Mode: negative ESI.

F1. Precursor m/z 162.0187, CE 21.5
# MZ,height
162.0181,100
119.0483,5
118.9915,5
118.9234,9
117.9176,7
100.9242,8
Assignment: Reads as inorganic or metal-containing ion. Confidence 0.80. Retention time: 891 s.

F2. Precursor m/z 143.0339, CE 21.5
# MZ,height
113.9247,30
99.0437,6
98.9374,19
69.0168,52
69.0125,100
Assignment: Reads as inorganic or metal-containing ion. This scan alone may not settle the call. Confidence 0.78. The spectrum may be mixed. Retention time: 890 s.

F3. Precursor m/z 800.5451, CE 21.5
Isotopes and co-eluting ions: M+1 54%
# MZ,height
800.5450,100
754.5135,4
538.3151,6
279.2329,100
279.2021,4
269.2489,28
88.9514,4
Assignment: Probably PS 37:2, C43H80NO10P, as [M-H]-. Confidence 0.80. Retention time: 892 s.
Peak formulas, by exact mass: 800.5450 C43H79NO10P- (precursor) | 538.3151 C25H49NO9P- | 279.2329 C18H31O2- | 269.2489 C17H33O2-

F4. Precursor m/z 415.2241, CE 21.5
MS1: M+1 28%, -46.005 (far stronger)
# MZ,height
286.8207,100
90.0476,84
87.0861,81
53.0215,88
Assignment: Tentative composition C23H31N2O5-. This scan alone may not settle the call. Much of the strong signal is not assigned to this ion. Retention time: 889 s.

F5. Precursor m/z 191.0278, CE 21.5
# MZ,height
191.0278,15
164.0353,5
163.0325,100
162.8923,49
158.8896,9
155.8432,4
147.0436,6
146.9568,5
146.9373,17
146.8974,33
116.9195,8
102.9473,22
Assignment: Reads as inorganic or metal-containing ion. Confidence 0.80. The spectrum may be mixed. Retention time: 894 s.

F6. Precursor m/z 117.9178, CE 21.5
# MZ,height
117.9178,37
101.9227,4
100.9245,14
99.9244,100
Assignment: Reads as inorganic or metal-containing ion. This scan alone may not settle the call. Confidence 0.78. The spectrum may be mixed. Retention time: 892 s.

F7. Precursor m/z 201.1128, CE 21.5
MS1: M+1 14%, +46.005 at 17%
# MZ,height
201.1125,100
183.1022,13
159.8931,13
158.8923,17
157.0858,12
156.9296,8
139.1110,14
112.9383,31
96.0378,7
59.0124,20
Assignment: Likely formula C10H18O4 ([M-H]-, ion C10H17O4-). Retention time: 888 s.

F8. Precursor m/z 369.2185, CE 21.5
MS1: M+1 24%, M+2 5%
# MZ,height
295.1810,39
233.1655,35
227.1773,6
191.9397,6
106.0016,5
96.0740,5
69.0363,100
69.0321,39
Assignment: Ion formula C22H29N2O3-; adduct and structure open. This scan alone may not settle the call. Much of the strong signal is not assigned to this ion. Retention time: 894 s.

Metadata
Organism: Solanum lycopersicum
MS platform: Thermo Q Exactive Plus Orbitrap
Study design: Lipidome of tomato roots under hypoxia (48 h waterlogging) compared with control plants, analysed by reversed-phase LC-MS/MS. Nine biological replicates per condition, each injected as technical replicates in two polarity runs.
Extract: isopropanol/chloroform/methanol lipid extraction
Material: roots
Treatment: control (no waterlogging)
Strain: Moneymaker
Method: C30 reversed phase, negative mode
Dataset: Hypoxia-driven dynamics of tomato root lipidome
